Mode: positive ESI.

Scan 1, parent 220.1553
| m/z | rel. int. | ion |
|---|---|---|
| 56.050 | 86 | C3H6N+ |
| 59.061 | 98 | C2H7N2+ |
| 68.050 | 86 | C4H6N+ |
| 70.066 | 148 | C4H8N+ |
| 83.061 | 98 | C4H7N2+ |
| 85.076 | 130 | C4H9N2+ |
| 95.061 | 123 | C5H7N2+ |
| 97.076 | 148 | C5H9N2+ |
| 98.071 | 157 | C4H8N3+ |
| 109.076 | 210 | C6H9N2+ |
| 110.071 | 193 | C5H8N3+ |
| 111.092 | 331 | C6H11N2+ |
| 112.087 | 369 | C5H10N3+ |
| 120.055 | 76 | C6H6N3+ |
| 122.071 | 98 | C6H8N3+ (C5H10N2 lost) |
| 124.087 | 160 | C6H10N3+ (C5H8N2 lost) |
| 136.087 | 340 | C7H10N3+ (C4H8N2 lost) |
| 137.082 | 558 | C6H9N4+ (C5H9N lost) |
| 137.107 | 139 | C8H13N2+ (C3H5N3 lost) |
| 138.102 | 277 | C7H12N3+ (C4H6N2 lost) |
| 149.082 | 83 | C7H9N4+ (C4H9N lost) |
| 150.102 | 126 | C8H12N3+ (C3H6N2 lost) |
| 151.097 | 146 | C7H11N4+ (C4H7N lost) |
| 161.082 | 245 | C8H9N4+ (C3H9N lost) |
| 162.102 | 189 | C9H12N3+ (C2H6N2 lost) |
| 163.098 | 83 | C8H11N4+ (C3H7N lost) |
| 165.113 | 76 | C8H13N4+ (C3H5N lost) |
| 175.097 | 84 | C9H11N4+ (C2H7N lost) |
| 177.113 | 303 |  |
| 178.109 | 471 | C8H12N5+ (C3H6 lost) |
| 178.131 | 85 |  |
| 179.093 | 999 |  |
| 179.128 | 190 |  |
| 202.108 | 100 |  |
| 203.128 | 149 |  |
| 220.155 | 719 | C11H18N5+ (precursor) |
Interpretation: Tentative composition C11H18N5+. Elutes at 9.7 min.

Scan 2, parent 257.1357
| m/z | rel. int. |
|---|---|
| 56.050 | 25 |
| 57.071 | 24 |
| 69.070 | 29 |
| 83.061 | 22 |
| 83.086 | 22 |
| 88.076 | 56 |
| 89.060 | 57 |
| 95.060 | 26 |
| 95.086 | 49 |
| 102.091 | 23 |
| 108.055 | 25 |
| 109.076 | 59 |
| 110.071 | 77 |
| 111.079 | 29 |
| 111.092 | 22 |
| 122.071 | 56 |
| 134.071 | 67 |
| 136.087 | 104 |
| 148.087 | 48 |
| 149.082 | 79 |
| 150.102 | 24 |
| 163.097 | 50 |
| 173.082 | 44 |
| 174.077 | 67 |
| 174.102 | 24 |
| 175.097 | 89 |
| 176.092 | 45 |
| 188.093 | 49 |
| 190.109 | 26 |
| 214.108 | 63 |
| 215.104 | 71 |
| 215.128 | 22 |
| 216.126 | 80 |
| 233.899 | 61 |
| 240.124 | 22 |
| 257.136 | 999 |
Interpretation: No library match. No formula scored well. Neutral losses: C6H10O4 to 111.079. By mass alone: 148.087 C8H10N3+, 136.087 C7H10N3+, 134.071 C7H8N3+, 122.071 C6H8N3+, 111.092 C6H11N2+, 110.071 C5H8N3+, 109.076 C6H9N2+, 108.055 C5H6N3+, 102.091 C5H12NO+, 95.086 C7H11+, 95.060 C5H7N2+, 89.060 C4H9O2+, 88.076 C4H10NO+, 83.086 C6H11+, 83.061 C4H7N2+, 69.070 C5H9+, 57.071 C4H9+, 56.050 C3H6N+. Elutes at 9.8 min.

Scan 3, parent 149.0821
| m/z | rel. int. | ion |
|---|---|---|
| 56.050 | 12 |  |
| 66.034 | 21 |  |
| 67.030 | 539 | C3H3N2+ (C4H6N2 lost) |
| 68.033 | 19 |  |
| 68.050 | 74 | C4H6N+ (C3H3N3 lost) |
| 80.050 | 27 | C5H6N+ (C2H3N3 lost) |
| 81.045 | 53 | C4H5N2+ (C3H4N2 lost) |
| 82.065 | 21 |  |
| 83.061 | 18 |  |
| 95.061 | 24 | C5H7N2+ (C2H2N2 lost) |
| 105.070 | 14 |  |
| 106.040 | 36 | C5H4N3+ (C2H5N lost) |
| 107.061 | 140 | C6H7N2+ (CH2N2 lost) |
| 108.056 | 88 | C5H6N3+ (C2H3N lost) |
| 108.069 | 207 | C6H8N2+• |
| 109.040 | 13 |  |
| 109.064 | 19 |  |
| 109.076 | 91 | C6H9N2+ (CN2 lost) |
| 110.084 | 132 |  |
| 121.028 | 34 |  |
| 121.076 | 18 |  |
| 122.071 | 262 | C6H8N3+ (HCN lost) |
| 123.092 | 33 |  |
| 132.056 | 23 | C7H6N3+ (NH3 lost) |
| 133.076 | 26 |  |
| 140.082 | 75 |  |
| 149.082 | 999 | C7H9N4+ (precursor) |
Interpretation: Likely formula C7H8N4 ([M+H]+, ion C7H9N4+). Elutes at 9.8 min.
Structure candidates for C7H8N4 [M+H]+, most likely first: (4,6-Dimethylpyrimidin-2-yl)cyanamide, Cc1cc(C)nc(NC#N)n1 (0.09); (2,6-dimethylpyrimidin-4-yl)cyanamide, Cc1cc(NC#N)nc(C)n1 (0.09); 5,7-dimethyl-[1,2,4]triazolo[1,5-a]pyrimidine, Cc1cc(C)n2ncnc2n1 (0.06); something else (0.76)

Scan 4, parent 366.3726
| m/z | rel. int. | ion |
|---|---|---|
| 55.055 | 151 | C4H7+ |
| 57.071 | 374 | C4H9+ |
| 67.055 | 124 | C5H7+ |
| 69.070 | 503 | C5H9+ |
| 71.086 | 287 | C5H11+ |
| 81.070 | 304 | C6H9+ |
| 83.086 | 553 | C6H11+ |
| 85.102 | 170 | C6H13+ |
| 86.060 | 84 | C4H8NO+ |
| 93.070 | 102 | C7H9+ |
| 95.086 | 320 | C7H11+ |
| 97.065 | 119 | C6H9O+ |
| 97.101 | 560 | C7H13+ |
| 100.076 | 160 | C5H10NO+ |
| 107.086 | 101 | C8H11+ |
| 109.101 | 244 | C8H13+ |
| 111.080 | 122 | C7H11O+ |
| 111.117 | 280 | C8H15+ |
| 114.092 | 195 | C6H12NO+ |
| 121.101 | 169 | C9H13+ |
| 123.117 | 129 | C9H15+ |
| 125.096 | 118 | C8H13O+ |
| 125.132 | 86 | C9H17+ |
| 128.107 | 130 | C7H14NO+ |
| 135.117 | 213 | C10H15+ |
| 137.132 | 57 | C10H17+ |
| 139.112 | 70 | C9H15O+ |
| 142.122 | 76 | C8H16NO+ |
| 149.132 | 203 | C11H17+ |
| 156.138 | 63 | C9H18NO+ |
| 163.148 | 74 | C12H19+ |
| 170.154 | 55 | C10H20NO+ |
| 177.163 | 56 | C13H21+ |
| 331.336 | 234 | C24H43+ (H2O + NH3 lost) |
| 349.346 | 361 | C24H45O+ (NH3 lost) |
| 366.372 | 999 | C24H48NO+ (precursor) |
Interpretation: Likely formula C24H47NO ([M+H]+, ion C24H48NO+). Elutes at 9.8 min.

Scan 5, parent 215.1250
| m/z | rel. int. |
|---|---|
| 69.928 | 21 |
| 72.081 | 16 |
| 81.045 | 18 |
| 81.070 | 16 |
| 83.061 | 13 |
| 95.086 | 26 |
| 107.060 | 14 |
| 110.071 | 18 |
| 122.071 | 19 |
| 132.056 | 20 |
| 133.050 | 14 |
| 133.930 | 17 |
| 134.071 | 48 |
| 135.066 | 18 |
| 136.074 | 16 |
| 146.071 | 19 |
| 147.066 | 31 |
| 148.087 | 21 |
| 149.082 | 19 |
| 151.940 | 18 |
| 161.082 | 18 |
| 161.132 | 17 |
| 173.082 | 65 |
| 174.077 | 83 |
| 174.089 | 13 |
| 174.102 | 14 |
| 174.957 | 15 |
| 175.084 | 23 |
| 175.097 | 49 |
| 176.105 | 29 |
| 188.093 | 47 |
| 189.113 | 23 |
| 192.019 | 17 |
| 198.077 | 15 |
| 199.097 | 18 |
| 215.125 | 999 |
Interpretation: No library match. No formula scored well. By mass alone: 148.087 C8H10N3+, 134.071 C7H8N3+, 122.071 C6H8N3+, 110.071 C5H8N3+, 107.060 C6H7N2+, 83.061 C4H7N2+, 81.045 C4H5N2+. Elutes at 9.8 min.

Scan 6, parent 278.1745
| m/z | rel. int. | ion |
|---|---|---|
| 55.055 | 15 |  |
| 57.071 | 108 | C4H9+ |
| 59.050 | 291 | C3H7O+ |
| 69.070 | 19 | C5H9+ |
| 70.066 | 31 | C4H8N+ |
| 70.982 | 19 |  |
| 81.070 | 26 | C6H9+ |
| 83.061 | 18 |  |
| 85.076 | 33 |  |
| 87.044 | 34 | C4H7O2+ |
| 89.060 | 19 |  |
| 95.086 | 17 | C7H11+ |
| 97.076 | 21 |  |
| 105.069 | 17 | C8H9+ |
| 109.076 | 30 |  |
| 110.071 | 27 |  |
| 111.092 | 81 |  |
| 112.087 | 32 |  |
| 124.087 | 55 |  |
| 126.103 | 18 |  |
| 138.103 | 26 |  |
| 140.034 | 123 | C6H6NO3+ |
| 149.023 | 389 | C8H5O3+ |
| 150.102 | 18 |  |
| 151.097 | 18 |  |
| 153.113 | 15 |  |
| 154.050 | 28 | C7H8NO3+ |
| 154.098 | 23 |  |
| 165.113 | 19 |  |
| 166.085 | 19 |  |
| 183.085 | 17 |  |
| 219.056 | 65 |  |
| 235.168 | 58 |  |
| 243.210 | 16 |  |
| 260.164 | 16 | C16H22NO2+ (H2O lost) |
| 278.174 | 999 | C16H24NO3+ (precursor) |
Interpretation: Likely formula C16H23NO3 ([M+H]+, ion C16H24NO3+). A better scan would help confirm this. Elutes at 9.8 min.
Structure candidates for C16H23NO3 [M+H]+, most likely first: Hypocrellutin A, CC1CC(C)C2c3c(ccn(O)c3=O)OC(C)(C1)C2C (0.06); CC1CC(C)C2c3c(ccn(O)c3=O)OC(C)C2(C)C1 (0.05); Cordypyridone B, C=CC1(C)CC(C)CC(C)C1c1c(O)ccn(O)c1=O (0.03); something else (0.86)

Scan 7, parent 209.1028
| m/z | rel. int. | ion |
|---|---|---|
| 56.050 | 276 | C3H6N+ |
| 59.061 | 325 | C2H7N2+ |
| 70.066 | 306 | C4H8N+ |
| 83.061 | 300 | C4H7N2+ |
| 85.076 | 227 | C4H9N2+ |
| 97.076 | 394 | C5H9N2+ |
| 98.072 | 351 | C4H8N3+ |
| 109.076 | 297 | C6H9N2+ |
| 110.071 | 478 | C5H8N3+ (C4H5NO2 lost) |
| 111.055 | 247 | C5H7N2O+ (C4H6N2O lost) |
| 111.092 | 418 | C6H11N2+ (C3H2N2O2 lost) |
| 112.087 | 343 | C5H10N3+ (C4H3NO2 lost) |
| 117.960 | 383 |  |
| 122.071 | 371 | C6H8N3+ (C3H5NO2 lost) |
| 123.080 | 198 | C6H9N3+• |
| 124.087 | 354 | C6H10N3+ (C3H3NO2 lost) |
| 125.082 | 205 | C5H9N4+ (C4H4O2 lost) |
| 126.102 | 195 | C6H12N3+ (C3HNO2 lost) |
| 136.087 | 244 | C7H10N3+ (C2H3NO2 lost) |
| 137.082 | 171 | C6H9N4+ (C3H4O2 lost) |
| 138.102 | 412 | C7H12N3+ (C2HNO2 lost) |
| 139.098 | 195 | C6H11N4+ (C3H2O2 lost) |
| 149.082 | 177 | C7H9N4+ (C2H4O2 lost) |
| 150.066 | 171 | C7H8N3O+ (C2H5NO lost) |
| 150.102 | 536 | C8H12N3+ (CHNO2 lost) |
| 153.113 | 227 | C7H13N4+ (C2O2 lost) |
| 163.098 | 999 | C8H11N4+ (CH2O2 lost) |
| 164.082 | 443 | C8H10N3O+ (CH3NO lost) |
| 165.113 | 380 | C8H13N4+ (CO2 lost) |
| 166.109 | 420 |  |
| 166.132 | 170 |  |
| 167.092 | 253 | C7H11N4O+ (C2H2O lost) |
| 167.129 | 232 |  |
| 181.108 | 225 | C8H13N4O+ (CO lost) |
| 191.129 | 207 |  |
| 209.103 | 399 | C9H13N4O2+ (precursor) |
Interpretation: Tentative composition C9H13N4O2+. Elutes at 9.8 min.

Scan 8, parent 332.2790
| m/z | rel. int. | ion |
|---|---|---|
| 57.070 | 75 | C4H9+ |
| 58.066 | 79 |  |
| 59.050 | 54 | C3H7O+ |
| 60.951 | 46 |  |
| 67.054 | 36 |  |
| 69.070 | 83 | C5H9+ |
| 83.086 | 197 | C6H11+ |
| 91.054 | 218 | C7H7+ |
| 93.070 | 64 | C7H9+ |
| 95.086 | 464 | C7H11+ |
| 97.102 | 39 |  |
| 107.086 | 250 | C8H11+ |
| 109.101 | 280 | C8H13+ |
| 110.072 | 49 |  |
| 111.903 | 36 |  |
| 112.087 | 35 |  |
| 119.085 | 48 | C9H11+ |
| 121.101 | 251 | C9H13+ |
| 124.026 | 35 |  |
| 135.117 | 999 | C10H15+ |
| 149.132 | 151 | C11H17+ |
| 153.128 | 257 | C10H17O+ |
| 176.104 | 40 |  |
| 191.180 | 491 |  |
| 221.242 | 36 |  |
| 240.268 | 138 |  |
| 243.212 | 40 |  |
| 268.870 | 38 |  |
Interpretation: Likely formula C18H34O4 ([M+NH4]+, ion C18H38NO4+). Elutes at 9.8 min.
Structure candidates for C18H34O4 [M+NH4]+, most likely first: CC(C)CC(C)(C#CC(C)(CC(C)C)OCCO)OCCO (0.18); something else (0.82)

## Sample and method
Mass spectrometer: Q Exactive
Study design: Surfaces in office, research and teaching buildings were swabbed to profile the chemical makeup of the built environment. The design compares building types and surface materials, with blanks, pooled QC and standards as controls.
This injection: method: C18 positive ESI Q Exactive Plus; run type: standard
Title: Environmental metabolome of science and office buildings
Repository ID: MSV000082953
